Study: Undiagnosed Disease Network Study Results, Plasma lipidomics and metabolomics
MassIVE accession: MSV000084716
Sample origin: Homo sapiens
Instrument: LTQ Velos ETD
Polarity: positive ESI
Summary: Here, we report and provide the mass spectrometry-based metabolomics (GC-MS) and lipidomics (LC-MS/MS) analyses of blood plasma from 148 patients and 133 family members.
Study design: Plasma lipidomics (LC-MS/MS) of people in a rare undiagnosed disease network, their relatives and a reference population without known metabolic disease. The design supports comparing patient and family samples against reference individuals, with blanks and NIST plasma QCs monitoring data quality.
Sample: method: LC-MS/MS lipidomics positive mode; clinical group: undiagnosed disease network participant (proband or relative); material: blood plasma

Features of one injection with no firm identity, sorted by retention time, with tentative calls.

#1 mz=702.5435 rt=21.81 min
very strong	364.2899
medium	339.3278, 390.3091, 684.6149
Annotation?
Ion formula probably C39H77NO7P+. This scan alone may not settle the call.

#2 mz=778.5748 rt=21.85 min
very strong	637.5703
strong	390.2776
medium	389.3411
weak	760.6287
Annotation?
Ion formula probably C45H81NO7P+.
Peak assignments: 637.5703 C40H78O3P+ (loss of C5H3NO4); 390.2776 C20H41NO4P+; 389.3411 C26H45O2+

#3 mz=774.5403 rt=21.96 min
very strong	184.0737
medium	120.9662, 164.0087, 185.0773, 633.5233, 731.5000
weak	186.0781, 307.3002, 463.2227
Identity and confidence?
Ion formula probably C43H78NNaO7P+. This scan alone may not settle the call.
Peak assignments: 731.5000 C41H73NaO7P+ (loss of C2H5N); 463.2227 C23H37NaO6P+; 307.3002 C21H39O+; 164.0087 C2H8NNaO4P+

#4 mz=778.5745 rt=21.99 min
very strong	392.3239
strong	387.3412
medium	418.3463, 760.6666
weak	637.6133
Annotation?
Ion formula probably C45H81NO7P+. This scan alone may not settle the call.

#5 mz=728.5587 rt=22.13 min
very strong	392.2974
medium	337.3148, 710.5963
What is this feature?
The ion is C41H79NO7P+. This scan alone may not settle the call.

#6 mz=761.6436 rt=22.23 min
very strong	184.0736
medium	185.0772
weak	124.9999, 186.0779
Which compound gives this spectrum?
Likely the lipid SM 38:1;O2 (C43H87N2O6P, [M+H]+). The selected precursor is its M+2 isotope peak.

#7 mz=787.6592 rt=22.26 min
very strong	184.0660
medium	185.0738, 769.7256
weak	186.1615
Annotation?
Ion formula probably C45H90N2O6P+. The selected precursor is its M+2 isotope peak.

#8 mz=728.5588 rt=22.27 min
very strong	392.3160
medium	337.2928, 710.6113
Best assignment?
Ion formula probably C41H79NO7P+.
Peak assignments: 392.3160 C24H42NO3+

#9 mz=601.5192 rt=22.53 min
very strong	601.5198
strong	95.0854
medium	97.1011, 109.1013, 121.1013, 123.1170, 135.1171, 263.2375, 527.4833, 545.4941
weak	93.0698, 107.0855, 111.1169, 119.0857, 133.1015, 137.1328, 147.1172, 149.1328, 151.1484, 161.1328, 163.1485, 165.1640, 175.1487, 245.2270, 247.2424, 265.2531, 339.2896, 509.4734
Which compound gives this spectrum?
Ion formula probably C39H69O4+.
Peak assignments: 601.5198 C39H69O4+ (precursor); 545.4941 C36H65O3+ (loss of C3H4O); 527.4833 C36H63O2+ (loss of C3H6O2); 509.4734 C36H61O+ (loss of C3H8O3); 339.2896 C21H39O3+; 265.2531 C18H33O+; 263.2375 C18H31O+; 247.2424 C18H31+; 245.2270 C18H29+; 175.1487 C13H19+; 165.1640 C12H21+; 163.1485 C12H19+; 161.1328 C12H17+; 151.1484 C11H19+; 149.1328 C11H17+; 147.1172 C11H15+; 137.1328 C10H17+; 135.1171 C10H15+; 133.1015 C10H13+; 123.1170 C9H15+; 121.1013 C9H13+; 119.0857 C9H11+; 111.1169 C8H15+; 109.1013 C8H13+; 107.0855 C8H11+; 97.1011 C7H13+; 95.0854 C7H11+; 93.0698 C7H9+

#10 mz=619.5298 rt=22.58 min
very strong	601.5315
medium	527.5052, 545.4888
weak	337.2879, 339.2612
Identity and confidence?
Ion formula probably C39H71O5+. Much of the strong signal is not assigned to this ion.

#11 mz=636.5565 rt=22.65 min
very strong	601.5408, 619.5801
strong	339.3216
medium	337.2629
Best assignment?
Ion formula probably C39H74NO5+. Much of the strong signal is not assigned to this ion.

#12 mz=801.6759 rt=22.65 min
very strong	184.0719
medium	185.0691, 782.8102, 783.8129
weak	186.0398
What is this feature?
Ion formula probably C46H92N2O6P+. The selected precursor is its M+2 isotope peak.

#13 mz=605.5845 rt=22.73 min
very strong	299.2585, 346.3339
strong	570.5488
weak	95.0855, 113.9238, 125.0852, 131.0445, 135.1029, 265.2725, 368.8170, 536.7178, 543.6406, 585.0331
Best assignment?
Mass differences fit H2O + NH3 to 570.5488. Low-mass fragments fit 95.0855 C7H11+.

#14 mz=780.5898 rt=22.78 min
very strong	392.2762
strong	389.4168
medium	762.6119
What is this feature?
The ion is C45H83NO7P+. This scan alone may not settle the call.

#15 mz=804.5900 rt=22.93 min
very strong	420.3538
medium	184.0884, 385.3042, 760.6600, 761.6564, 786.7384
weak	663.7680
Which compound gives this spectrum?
The ion is C47H83NO7P+. This scan alone may not settle the call.

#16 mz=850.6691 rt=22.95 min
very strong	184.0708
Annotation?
The ion is C50H93NO7P+.

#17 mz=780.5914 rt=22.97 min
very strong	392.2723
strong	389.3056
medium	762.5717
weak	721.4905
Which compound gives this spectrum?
Ion formula probably C45H83NO7P+. Likely class: Glycerophospholipids.
Peak assignments: 389.3056 C25H41O3+

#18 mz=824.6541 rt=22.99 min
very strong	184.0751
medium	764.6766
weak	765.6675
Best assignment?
C48H91NO7P+; most likely C48H90NO7P as [M+H]+. No structure assigned. This scan alone may not settle the call.
Peak assignments: 184.0751 C12H10NO+

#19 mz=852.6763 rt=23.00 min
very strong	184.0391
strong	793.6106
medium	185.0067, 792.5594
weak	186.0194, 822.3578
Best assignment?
Ion formula probably C50H93NO7P+. The selected precursor is its M+2 isotope peak.
